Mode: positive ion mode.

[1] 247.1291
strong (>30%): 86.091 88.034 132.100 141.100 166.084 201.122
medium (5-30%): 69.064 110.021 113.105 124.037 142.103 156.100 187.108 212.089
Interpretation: Composition C10H19N2O5+; not identified further. This scan alone may not settle the call. It comes off at 1.0 min.

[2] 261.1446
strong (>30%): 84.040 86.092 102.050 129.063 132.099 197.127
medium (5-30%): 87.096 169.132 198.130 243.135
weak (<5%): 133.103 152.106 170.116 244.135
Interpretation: Composition C11H21N2O5+; not identified further. This scan alone may not settle the call. It comes off at 1.0 min.

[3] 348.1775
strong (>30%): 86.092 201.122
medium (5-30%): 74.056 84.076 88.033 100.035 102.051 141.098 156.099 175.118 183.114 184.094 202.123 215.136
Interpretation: Likely formula C14H25N3O7 ([M+H]+, ion C14H26N3O7+). It comes off at 1.4 min.

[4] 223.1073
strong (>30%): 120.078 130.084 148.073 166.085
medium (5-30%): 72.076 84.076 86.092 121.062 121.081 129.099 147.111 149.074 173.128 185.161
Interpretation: Composition C11H15N2O3+; not identified further. This scan alone may not settle the call. Some main peaks are unassigned, so the spectrum may be mixed. It comes off at 1.5 min.

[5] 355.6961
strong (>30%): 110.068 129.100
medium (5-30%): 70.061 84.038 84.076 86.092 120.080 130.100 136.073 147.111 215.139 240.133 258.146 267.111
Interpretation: By mass alone: 147.111 C6H15N2O2+. It comes off at 1.5 min.

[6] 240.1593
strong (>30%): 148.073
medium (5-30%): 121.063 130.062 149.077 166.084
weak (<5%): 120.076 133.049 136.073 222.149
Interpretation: Ion formula probably C13H22NO3+. Another ion of the same compound would help confirm this. Some main peaks are unassigned, so the spectrum may be mixed. It comes off at 1.5 min.

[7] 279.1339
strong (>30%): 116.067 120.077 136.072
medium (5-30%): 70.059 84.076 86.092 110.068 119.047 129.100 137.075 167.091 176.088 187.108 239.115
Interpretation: Likely formula C14H18N2O4 ([M+H]+, ion C14H19N2O4+). It comes off at 1.5 min.

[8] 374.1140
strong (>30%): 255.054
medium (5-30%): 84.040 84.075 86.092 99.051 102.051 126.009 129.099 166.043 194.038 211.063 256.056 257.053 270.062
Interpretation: Tentatively CC(N)C(NC(=O)C(=NOC(C)(C)C(=O)O)c1csc(N)n1)C(=O)O (C13H19N5O6S, [M+H]+). Class: Carboxylic acids and derivatives. It comes off at 1.5 min.
Peak assignments: 166.043 = C7H8N3S+; 194.038 = C8H8N3OS+; 255.054 = C9H11N4O3S+; 257.053 = C5H13N4O6S+; 270.062 = C12H8N5O3+
Candidates for C13H19N5O6S [M+H]+, with the chance of each: CC(N)C(NC(=O)C(=NOC(C)(C)C(=O)O)c1csc(N)n1)C(=O)O, p=0.53; something else, p=0.47

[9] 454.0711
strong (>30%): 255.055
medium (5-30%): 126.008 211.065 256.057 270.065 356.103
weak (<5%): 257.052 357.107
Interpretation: Ion formula probably C13H20N5O9S2+. It comes off at 1.5 min.
Peak assignments: 211.065 = C8H11N4OS+; 356.103 = C13H18N5O5S+
Candidates for C13H19N5O9S2 [M+H]+, with the chance of each: SQ 26, CC(NS(=O)(=O)O)C(NC(=O)C(=NOC(C)(C)C(=O)O)c1csc(N)n1)C(=O)O, p=0.30; something else, p=0.70

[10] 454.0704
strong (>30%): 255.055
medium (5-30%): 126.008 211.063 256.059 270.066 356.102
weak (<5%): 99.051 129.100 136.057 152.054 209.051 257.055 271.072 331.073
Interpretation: Ion formula probably C13H20N5O9S2+. It comes off at 2.6 min.
Peak assignments: 257.055 = C5H13N4O6S+; 356.102 = C13H18N5O5S+
Candidates for C13H19N5O9S2 [M+H]+, with the chance of each: SQ 26, CC(NS(=O)(=O)O)C(NC(=O)C(=NOC(C)(C)C(=O)O)c1csc(N)n1)C(=O)O, p=0.30; something else, p=0.70

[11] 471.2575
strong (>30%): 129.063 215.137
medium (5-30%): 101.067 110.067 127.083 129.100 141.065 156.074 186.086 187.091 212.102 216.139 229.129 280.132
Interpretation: Likely formula C20H34N6O7 ([M+H]+, ion C20H35N6O7+). Class: Polypeptides. It comes off at 2.8 min.
Peak assignments: 141.065 = C6H9N2O2+; 186.086 = C7H12N3O3+; 212.102 = C9H14N3O3+; 215.137 = C10H19N2O3+; 229.129 = C9H17N4O3+

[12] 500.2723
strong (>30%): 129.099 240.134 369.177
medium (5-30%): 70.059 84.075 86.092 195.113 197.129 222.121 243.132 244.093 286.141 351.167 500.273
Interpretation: Composition C22H38N5O8+; not identified further. Class: Polypeptides. This scan alone may not settle the call. It comes off at 2.8 min.
Peak assignments: 195.113 = C10H15N2O2+; 197.129 = C10H17N2O2+; 222.121 = C11H16N3O2+; 240.134 = C11H18N3O3+; 243.132 = C11H19N2O4+; 286.141 = C14H22O6+•; 500.273 = C22H38N5O8+ precursor

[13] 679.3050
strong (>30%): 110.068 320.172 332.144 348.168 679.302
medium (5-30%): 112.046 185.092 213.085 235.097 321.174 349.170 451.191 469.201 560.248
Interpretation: Ion formula probably C29H43N8O11+. It comes off at 2.8 min.
Peak assignments: 185.092 = C8H13N2O3+; 235.097 = C14H11N4+; 679.302 = C29H43N8O11+ precursor
Candidates for C29H42N8O11 [M+H]+, with the chance of each: CC(C)C(NC(=O)C1CCC(=O)N1)C(=O)NC(Cc1cnc[nH]1)C(=O)N1CCCC1C(=O)NC(CC(=O)O)C(=O)NC(C(=O)O)C(C)O (in silico), p=0.11; something else, p=0.89

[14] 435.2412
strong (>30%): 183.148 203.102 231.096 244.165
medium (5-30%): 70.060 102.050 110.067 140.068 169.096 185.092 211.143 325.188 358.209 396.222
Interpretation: Reads as magnesium adduct ion (MgC15H38N3O8Na+). It comes off at 2.9 min.

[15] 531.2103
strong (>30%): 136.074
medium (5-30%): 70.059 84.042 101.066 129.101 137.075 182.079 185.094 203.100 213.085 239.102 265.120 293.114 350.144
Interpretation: Ion formula probably C25H31N4O9+. It comes off at 3.0 min.
Peak assignments: 136.074 = C6H8N4+•; 213.085 = C9H13N2O4+; 239.102 = C11H15N2O4+; 293.114 = C14H17N2O5+; 350.144 = C14H24NO9+

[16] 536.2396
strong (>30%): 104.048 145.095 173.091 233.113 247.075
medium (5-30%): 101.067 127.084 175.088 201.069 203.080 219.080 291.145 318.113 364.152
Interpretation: Ion formula probably C21H38N5O9S+. It comes off at 3.2 min.
Peak assignments: 104.048 = C7H6N+; 173.091 = C7H13N2O3+; 203.080 = C11H11N2O2+; 233.113 = C9H17N2O5+; 364.152 = C14H26N3O6S+

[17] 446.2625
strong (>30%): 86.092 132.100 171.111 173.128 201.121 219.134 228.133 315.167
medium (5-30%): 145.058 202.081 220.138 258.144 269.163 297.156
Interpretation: Ion formula probably C19H36N5O7+. It comes off at 3.2 min.
Peak assignments: 171.111 = C8H15N2O2+; 173.128 = C8H17N2O2+; 202.081 = C7H12N3O4+; 219.134 = C9H19N2O4+; 228.133 = C10H18N3O3+; 258.144 = C11H20N3O4+; 269.163 = C17H21N2O+

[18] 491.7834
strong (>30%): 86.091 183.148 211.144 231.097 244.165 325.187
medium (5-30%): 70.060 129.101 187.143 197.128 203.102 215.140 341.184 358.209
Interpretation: Unassigned. It comes off at 3.3 min.

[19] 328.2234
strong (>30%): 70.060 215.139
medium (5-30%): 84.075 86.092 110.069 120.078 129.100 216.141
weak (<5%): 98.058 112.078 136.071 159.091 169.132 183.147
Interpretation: [M+H]+ of C16H29N3O4; a weak lead is Ile-Pro-Val, CCC(C)C(N)C(=O)N1CCCC1C(=O)NC(C(=O)O)C(C)C or something close to it. It comes off at 3.4 min.
Peak assignments: 169.132 = C9H17N2O+; 183.147 = C10H19N2O+; 215.139 = C10H19N2O3+
Candidates for C16H29N3O4 [M+H]+, with the chance of each: Ile-Pro-Val, CCC(C)C(N)C(=O)N1CCCC1C(=O)NC(C(=O)O)C(C)C, p=0.27; Leu-Pro-Val, CC(C)CC(N)C(=O)N1CCCC1C(=O)NC(C(=O)O)C(C)C, p=0.13; something else, p=0.60

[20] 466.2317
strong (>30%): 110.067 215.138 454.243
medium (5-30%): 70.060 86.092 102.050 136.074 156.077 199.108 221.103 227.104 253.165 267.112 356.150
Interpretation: Ion formula probably C21H32N5O7+. This scan alone may not settle the call. It comes off at 3.4 min.

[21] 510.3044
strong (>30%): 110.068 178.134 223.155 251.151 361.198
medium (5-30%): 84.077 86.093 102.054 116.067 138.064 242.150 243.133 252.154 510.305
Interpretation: Likely formula C23H39N7O6 ([M+H]+, ion C23H40N7O6+). This scan alone may not settle the call. It comes off at 3.4 min.
Peak assignments: 102.054 = C4H8NO2+; 178.134 = C10H16N3+; 223.155 = C11H19N4O+; 510.305 = C23H40N7O6+ precursor

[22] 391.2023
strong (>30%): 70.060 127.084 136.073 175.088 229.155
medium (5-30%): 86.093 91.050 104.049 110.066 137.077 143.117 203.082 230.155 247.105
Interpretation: Likely formula C16H30N4O5S ([M+H]+, ion C16H31N4O5S+). This scan alone may not settle the call. It comes off at 3.5 min.
Peak assignments: 91.050 = C2H7N2O2+; 104.049 = C7H6N+; 143.117 = C7H15N2O+; 175.088 = C7H15N2OS+; 203.082 = C11H11N2O2+; 229.155 = C11H21N2O3+; 247.105 = C13H15N2O3+

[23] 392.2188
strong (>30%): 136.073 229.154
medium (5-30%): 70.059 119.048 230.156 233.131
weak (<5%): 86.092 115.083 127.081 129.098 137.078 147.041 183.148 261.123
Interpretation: [M+H]+ of C20H29N3O5; a weak lead is Tyr-Pro-Ile, CCC(C)C(NC(=O)C1CCCN1C(=O)C(N)Cc1ccc(O)cc1)C(=O)O or something close to it. It comes off at 3.5 min.
Peak assignments: 119.048 = C8H7O+; 183.148 = C10H19N2O+; 229.154 = C11H21N2O3+; 233.131 = C18H17+; 261.123 = C14H17N2O3+
Candidates for C20H29N3O5 [M+H]+, with the chance of each: Tyr-Pro-Ile, CCC(C)C(NC(=O)C1CCCN1C(=O)C(N)Cc1ccc(O)cc1)C(=O)O, p=0.11; Tyr-Pro-Leu, CC(C)CC(NC(=O)C1CCCN1C(=O)C(N)Cc1ccc(O)cc1)C(=O)O, p=0.09; something else, p=0.80

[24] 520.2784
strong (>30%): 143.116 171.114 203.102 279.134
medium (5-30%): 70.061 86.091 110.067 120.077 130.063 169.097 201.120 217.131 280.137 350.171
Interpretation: Likely formula C25H37N5O7 ([M+H]+, ion C25H38N5O7+). It comes off at 3.6 min.
Peak assignments: 169.097 = C8H13N2O2+; 203.102 = C8H15N2O4+; 279.134 = C14H19N2O4+

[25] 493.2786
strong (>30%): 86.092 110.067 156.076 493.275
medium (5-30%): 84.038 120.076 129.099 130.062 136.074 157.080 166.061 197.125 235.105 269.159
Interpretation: Ion formula probably C23H37N6O6+. It comes off at 3.6 min.
Peak assignments: 156.076 = C6H10N3O2+; 166.061 = C7H8N3O2+; 197.125 = C8H15N5O+•; 269.159 = C12H21N4O3+; 493.275 = C23H37N6O6+ precursor

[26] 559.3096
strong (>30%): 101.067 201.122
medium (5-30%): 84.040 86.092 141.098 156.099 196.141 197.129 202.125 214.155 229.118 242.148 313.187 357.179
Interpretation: Likely formula C24H42N6O9 ([M+H]+, ion C24H43N6O9+). It comes off at 3.6 min.
Peak assignments: 197.129 = C10H17N2O2+; 201.122 = C9H17N2O3+; 242.148 = C11H20N3O3+; 357.179 = C17H27NO7+•
Candidates for C24H42N6O9 [M+H]+, with the chance of each: CC(C)CC(NC(=O)C(N)CC(=O)O)C(=O)NC(CCC(N)=O)C(=O)NC(CC(C)C)C(=O)NC(C)C(=O)O (in silico), p=0.10; something else, p=0.90

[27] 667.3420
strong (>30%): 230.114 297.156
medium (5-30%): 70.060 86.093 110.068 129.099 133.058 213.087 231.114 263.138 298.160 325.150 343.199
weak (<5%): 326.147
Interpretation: Ion formula probably C29H47N8O10+. It comes off at 3.6 min.
Peak assignments: 263.138 = C14H19N2O3+

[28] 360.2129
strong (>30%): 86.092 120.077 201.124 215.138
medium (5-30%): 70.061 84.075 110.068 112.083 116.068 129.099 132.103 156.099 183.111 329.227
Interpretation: [M+H]+ of C16H29N3O6; a weak lead is Asp-Leu-Ile, CCC(C)C(NC(=O)C(CC(C)C)NC(=O)C(N)CC(=O)O)C(=O)O or something close to it. Class: Polypeptides. This scan alone may not settle the call. It comes off at 3.7 min.
Peak assignments: 132.103 = C6H14NO2+; 183.111 = C9H15N2O2+; 201.124 = C9H17N2O3+; 215.138 = C10H19N2O3+
Candidates for C16H29N3O6 [M+H]+, with the chance of each: Asp-Ile-Ile, CCC(C)C(NC(=O)C(NC(=O)C(N)CC(=O)O)C(C)CC)C(=O)O, p=0.10; Asp-Leu-Ile, CCC(C)C(NC(=O)C(CC(C)C)NC(=O)C(N)CC(=O)O)C(=O)O, p=0.07; Asp-Leu-Leu, CC(C)CC(NC(=O)C(CC(C)C)NC(=O)C(N)CC(=O)O)C(=O)O, p=0.07; Asp-Ile-Leu, CCC(C)C(NC(=O)C(N)CC(=O)O)C(=O)NC(CC(C)C)C(=O)O, p=0.07; something else, p=0.69

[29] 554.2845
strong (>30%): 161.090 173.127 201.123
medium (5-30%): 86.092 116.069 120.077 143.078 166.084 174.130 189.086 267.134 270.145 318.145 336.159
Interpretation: Likely formula C25H39N5O9 ([M+H]+, ion C25H40N5O9+). It comes off at 3.7 min.
Peak assignments: 173.127 = C8H17N2O2+; 189.086 = C7H13N2O4+; 201.123 = C9H17N2O3+; 267.134 = C13H19N2O4+; 318.145 = C16H20N3O4+
Candidates for C25H39N5O9 [M+H]+, with the chance of each: CC(C)CC(NC(=O)C(N)CO)C(=O)NC(CO)C(=O)NC(C(=O)NC(Cc1ccccc1)C(=O)O)C(C)O (in silico), p=0.07; CCC(C)C(NC(=O)C(N)CO)C(=O)NC(CO)C(=O)NC(C(=O)NC(Cc1ccccc1)C(=O)O)C(C)O (in silico), p=0.04; something else, p=0.89

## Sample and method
Species: Homo sapiens
Instrument: maXis
Sample: material: sputum; extract: ethyl acetate and methanol; method: Bruker maXis Impact II, C18 reversed-phase LC-MS/MS; clinical group: cystic fibrosis
Title: Longitudinal CF Sputum Samples
MassIVE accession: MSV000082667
